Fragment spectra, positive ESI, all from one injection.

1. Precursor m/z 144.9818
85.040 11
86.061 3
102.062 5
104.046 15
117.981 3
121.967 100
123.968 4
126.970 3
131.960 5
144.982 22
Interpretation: Ion formula probably C2H7ClO3P+. This scan alone may not settle the call. Some main peaks are unassigned, so the spectrum may be mixed. Retention time: 8.6 min.

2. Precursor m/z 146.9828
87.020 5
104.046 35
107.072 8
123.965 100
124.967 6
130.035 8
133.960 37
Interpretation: Likely inorganic or metal-containing ion. Retention time: 8.6 min.

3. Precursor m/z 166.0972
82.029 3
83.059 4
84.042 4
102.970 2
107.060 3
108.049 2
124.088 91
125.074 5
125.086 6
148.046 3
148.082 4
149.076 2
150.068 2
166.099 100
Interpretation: The ion is C8H12N3O+. This scan alone may not settle the call. Retention time: 8.5 min.

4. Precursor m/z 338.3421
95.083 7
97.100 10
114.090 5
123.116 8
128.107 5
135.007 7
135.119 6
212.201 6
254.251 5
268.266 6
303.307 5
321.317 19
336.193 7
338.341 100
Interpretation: Tentatively the lipid FA 22:1 amide (C22H43NO, [M+H]+). Retention time: 8.3 min.

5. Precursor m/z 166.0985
80.048 1
81.043 2
83.059 3
84.046 1
123.092 2
124.087 57 C6H10N3+ (C2H2O lost)
125.071 3 C6H9N2O+ (C2H3N lost)
125.087 7
148.084 4
149.083 1
151.012 2
166.097 100 C8H12N3O+ (precursor)
Interpretation: C8H12N3O+; most likely C8H11N3O as [M+H]+. No structure assigned. This scan alone may not settle the call. Retention time: 9.0 min.

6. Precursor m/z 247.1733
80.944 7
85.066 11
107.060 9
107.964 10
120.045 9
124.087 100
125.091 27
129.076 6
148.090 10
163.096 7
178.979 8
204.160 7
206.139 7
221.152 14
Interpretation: By mass alone: 85.066 C5H9O+. Retention time: 8.1 min.

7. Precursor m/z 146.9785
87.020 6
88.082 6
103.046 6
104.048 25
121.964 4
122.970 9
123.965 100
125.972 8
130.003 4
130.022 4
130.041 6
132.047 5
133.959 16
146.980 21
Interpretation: Likely inorganic or metal-containing ion. Retention time: 8.4 min.

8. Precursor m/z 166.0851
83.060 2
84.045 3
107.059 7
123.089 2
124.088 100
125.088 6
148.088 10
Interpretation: Candidate ion formulas, none certain: C9H12NO2+ 0.39. Retention time: 9.1 min.

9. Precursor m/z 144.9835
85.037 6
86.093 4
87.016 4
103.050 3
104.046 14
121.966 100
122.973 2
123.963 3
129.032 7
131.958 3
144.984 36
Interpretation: Ion formula probably C5H2N2NaS+. This scan alone may not settle the call. Some main peaks are unassigned, so the spectrum may be mixed. Retention time: 8.4 min.

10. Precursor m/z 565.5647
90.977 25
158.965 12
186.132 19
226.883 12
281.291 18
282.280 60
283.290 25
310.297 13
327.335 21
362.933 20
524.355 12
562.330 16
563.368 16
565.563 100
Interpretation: Ion formula probably C36H73N2O2+. This scan alone may not settle the call. Some main peaks are unassigned, so the spectrum may be mixed. Retention time: 8.7 min.

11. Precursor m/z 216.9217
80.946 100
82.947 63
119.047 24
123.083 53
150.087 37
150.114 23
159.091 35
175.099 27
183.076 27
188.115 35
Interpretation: Probably not a sample metabolite as such: salt cluster ion, C2O2ClF3Na3+. This scan alone may not settle the call. Retention time: 8.9 min.

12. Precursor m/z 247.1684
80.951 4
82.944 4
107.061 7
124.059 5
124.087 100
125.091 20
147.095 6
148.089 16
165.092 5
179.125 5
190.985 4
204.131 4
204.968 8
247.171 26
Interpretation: Ion formula probably C16H23O2+. This scan alone may not settle the call. Some main peaks are unassigned, so the spectrum may be mixed. Retention time: 8.4 min.

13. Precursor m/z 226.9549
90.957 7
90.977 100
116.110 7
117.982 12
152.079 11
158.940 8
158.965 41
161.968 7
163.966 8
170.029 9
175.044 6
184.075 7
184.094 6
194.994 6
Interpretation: Likely inorganic or metal-containing ion. Retention time: 8.7 min.

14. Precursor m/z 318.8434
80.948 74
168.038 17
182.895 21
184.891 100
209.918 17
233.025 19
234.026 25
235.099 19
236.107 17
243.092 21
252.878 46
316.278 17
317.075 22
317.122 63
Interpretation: Ion formula probably C4HCl5F5+. Some main peaks are unassigned, so the spectrum may be mixed. Retention time: 9.0 min.

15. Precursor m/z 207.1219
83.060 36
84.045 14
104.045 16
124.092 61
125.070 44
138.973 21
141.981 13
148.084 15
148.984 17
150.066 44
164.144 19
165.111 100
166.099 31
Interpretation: Mass differences fit C2H2O to 165.111. By mass alone: 84.045 C4H6NO+. Retention time: 8.5 min.

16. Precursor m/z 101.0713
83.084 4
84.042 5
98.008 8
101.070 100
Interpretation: Ion formula probably C4H9N2O+. Retention time: 8.3 min.

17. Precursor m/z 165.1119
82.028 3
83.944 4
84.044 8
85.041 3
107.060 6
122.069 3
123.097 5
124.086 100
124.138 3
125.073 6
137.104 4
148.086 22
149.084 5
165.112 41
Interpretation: Mass differences fit NH3 to 148.086. By mass alone: 107.060 C6H7N2+. Retention time: 8.9 min.

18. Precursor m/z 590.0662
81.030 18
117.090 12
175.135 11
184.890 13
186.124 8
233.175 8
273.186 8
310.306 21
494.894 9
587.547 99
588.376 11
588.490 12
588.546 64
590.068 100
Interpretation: Likely inorganic or metal-containing ion. Retention time: 8.8 min.

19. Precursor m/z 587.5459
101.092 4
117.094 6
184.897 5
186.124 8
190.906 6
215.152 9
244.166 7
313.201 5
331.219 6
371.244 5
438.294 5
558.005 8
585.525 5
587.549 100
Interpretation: Ion formula probably C36H72N2NaO2+. Another ion of the same compound would help confirm this. Retention time: 8.8 min.

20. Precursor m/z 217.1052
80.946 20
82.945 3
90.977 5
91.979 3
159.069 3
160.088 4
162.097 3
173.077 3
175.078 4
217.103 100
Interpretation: Likely inorganic or metal-containing ion. Retention time: 9.0 min.

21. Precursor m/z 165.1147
83.057 3
83.960 4
84.045 3
123.094 4
124.086 100 C6H10N3+ (C2H3N lost)
125.071 5
125.088 4
148.028 4
148.086 17 C8H10N3+ (NH3 lost)
149.091 4
165.112 25 C8H13N4+ (precursor)
Interpretation: Ion formula probably C8H13N4+. This scan alone may not settle the call. Retention time: 8.3 min.

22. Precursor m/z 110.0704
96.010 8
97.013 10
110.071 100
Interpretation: Ion formula probably C5H8N3+. This scan alone may not settle the call. Retention time: 8.8 min.

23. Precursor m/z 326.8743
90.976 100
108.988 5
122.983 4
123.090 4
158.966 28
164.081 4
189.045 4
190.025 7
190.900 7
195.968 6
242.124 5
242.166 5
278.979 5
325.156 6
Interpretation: Probably not a sample metabolite as such: salt cluster ion, C2H6O6Cl2Na4K+. Retention time: 9.0 min.

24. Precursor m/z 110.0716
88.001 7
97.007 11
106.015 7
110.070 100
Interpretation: C5H8N3+; most likely C5H7N3 as [M+H]+. No structure assigned. Retention time: 9.0 min.

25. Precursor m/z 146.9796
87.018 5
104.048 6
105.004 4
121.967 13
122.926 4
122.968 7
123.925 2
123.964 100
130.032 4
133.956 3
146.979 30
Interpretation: Likely inorganic or metal-containing ion. Retention time: 9.0 min.

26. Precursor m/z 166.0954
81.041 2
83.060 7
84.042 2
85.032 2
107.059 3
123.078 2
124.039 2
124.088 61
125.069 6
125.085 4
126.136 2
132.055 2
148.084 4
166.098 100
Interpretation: Candidate ion formulas, none certain: C6H13N3NaO+ 0.11. Retention time: 8.0 min.

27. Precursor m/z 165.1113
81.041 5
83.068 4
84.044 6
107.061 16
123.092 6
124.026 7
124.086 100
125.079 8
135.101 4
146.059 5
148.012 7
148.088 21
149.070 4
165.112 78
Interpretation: Ion formula probably C6H14N4Na+. Another ion of the same compound would help confirm this. Retention time: 8.4 min.

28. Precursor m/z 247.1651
107.966 4
124.087 100 C6H10N3+ (C6H9N3 lost)
125.090 8
133.074 5
135.987 5
148.085 17
162.093 5
166.065 4
187.085 4
204.127 4
Interpretation: Ion formula probably C12H19N6+. This scan alone may not settle the call. Retention time: 8.0 min.

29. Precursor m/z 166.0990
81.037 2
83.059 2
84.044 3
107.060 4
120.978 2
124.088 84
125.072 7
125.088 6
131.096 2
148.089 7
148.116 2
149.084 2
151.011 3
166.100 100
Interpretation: Mass differences fit C2H2O to 124.088. By mass alone: 125.072 C6H9N2O+. Candidate ion formulas, none certain: C8H12N3O+ 0.47. Retention time: 8.4 min.

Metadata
Acquired on: impact
Run type: blank
Method: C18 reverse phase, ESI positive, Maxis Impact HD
Project: Malawi Legume Study
